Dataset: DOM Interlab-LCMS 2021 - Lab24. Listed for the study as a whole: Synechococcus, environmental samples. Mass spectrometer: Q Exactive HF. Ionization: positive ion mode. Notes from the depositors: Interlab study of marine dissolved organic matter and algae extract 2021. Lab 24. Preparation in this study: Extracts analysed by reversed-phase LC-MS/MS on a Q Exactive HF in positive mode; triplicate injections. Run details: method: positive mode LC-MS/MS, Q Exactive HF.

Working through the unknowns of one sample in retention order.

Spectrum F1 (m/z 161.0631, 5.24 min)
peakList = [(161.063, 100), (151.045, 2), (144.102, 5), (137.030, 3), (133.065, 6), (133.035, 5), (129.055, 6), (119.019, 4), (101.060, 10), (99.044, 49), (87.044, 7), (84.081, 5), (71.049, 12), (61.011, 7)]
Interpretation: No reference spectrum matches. Formula: undetermined. Small ions: 101.060 C5H9O2+, 99.044 C5H7O2+, 87.044 C4H7O2+, 84.081 C5H10N+, 71.049 C4H7O+.

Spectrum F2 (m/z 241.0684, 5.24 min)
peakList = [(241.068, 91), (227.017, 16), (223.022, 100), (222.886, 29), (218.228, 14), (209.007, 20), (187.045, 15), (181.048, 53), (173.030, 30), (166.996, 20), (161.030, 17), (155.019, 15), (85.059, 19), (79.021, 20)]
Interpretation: The ion is C9H14NaO6+.

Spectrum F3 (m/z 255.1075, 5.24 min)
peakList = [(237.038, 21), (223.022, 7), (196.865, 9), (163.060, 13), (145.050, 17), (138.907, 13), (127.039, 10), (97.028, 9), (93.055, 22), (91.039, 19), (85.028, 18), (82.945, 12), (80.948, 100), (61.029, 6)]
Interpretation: Likely formula C9H18O8 ([M+H]+, ion C9H19O8+).

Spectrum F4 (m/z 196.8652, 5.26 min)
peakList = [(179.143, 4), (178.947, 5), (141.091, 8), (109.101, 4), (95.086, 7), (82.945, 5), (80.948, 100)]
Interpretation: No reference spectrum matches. Formula: undetermined.

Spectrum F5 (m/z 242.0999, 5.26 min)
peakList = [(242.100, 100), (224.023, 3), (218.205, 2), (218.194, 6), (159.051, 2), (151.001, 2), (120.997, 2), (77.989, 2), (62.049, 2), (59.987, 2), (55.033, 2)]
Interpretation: The ion is C9H17NNaO5+. Another ion of the same compound would help confirm this.

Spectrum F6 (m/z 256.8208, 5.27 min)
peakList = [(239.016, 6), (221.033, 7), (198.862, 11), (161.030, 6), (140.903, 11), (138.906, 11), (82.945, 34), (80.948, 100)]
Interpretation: Likely inorganic or metal-containing ion.

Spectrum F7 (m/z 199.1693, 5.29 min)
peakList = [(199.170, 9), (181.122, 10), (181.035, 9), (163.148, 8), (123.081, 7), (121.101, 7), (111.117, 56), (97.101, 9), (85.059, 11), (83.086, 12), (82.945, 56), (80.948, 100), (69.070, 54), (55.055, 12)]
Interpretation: The ion is C12H23O2+.

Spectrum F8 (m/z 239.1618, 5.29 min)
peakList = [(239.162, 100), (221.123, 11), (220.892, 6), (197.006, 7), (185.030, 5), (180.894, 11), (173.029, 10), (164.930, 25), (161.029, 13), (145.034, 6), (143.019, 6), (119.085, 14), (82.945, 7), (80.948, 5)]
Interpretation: Ion formula probably C12H24NaO3+. Another ion of the same compound would help confirm this.
